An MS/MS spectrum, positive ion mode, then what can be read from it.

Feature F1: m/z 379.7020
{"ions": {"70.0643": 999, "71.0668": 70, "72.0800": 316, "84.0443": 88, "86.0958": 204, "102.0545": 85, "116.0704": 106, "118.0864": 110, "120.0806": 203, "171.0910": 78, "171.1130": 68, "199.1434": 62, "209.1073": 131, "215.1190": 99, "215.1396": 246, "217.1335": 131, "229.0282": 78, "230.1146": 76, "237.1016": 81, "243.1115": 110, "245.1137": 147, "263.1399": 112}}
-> By mass alone: 171.0910 C11H11N2+, 120.0806 C8H10N+, 116.0704 C5H10NO2+, 102.0545 C4H8NO2+, 86.0958 C5H12N+, 84.0443 C4H6NO+, 72.0800 C4H10N+, 70.0643 C4H8N+. No confident formula. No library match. Elutes at 5.2 min.

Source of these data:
Source: Burkholderia cenocepacia
Mass spectrometer: impact II
Medium: M9 minimal medium
Genotype: wild type
Extract: C18 SPE
Method: positive mode, impact II
Strain: J2315
Data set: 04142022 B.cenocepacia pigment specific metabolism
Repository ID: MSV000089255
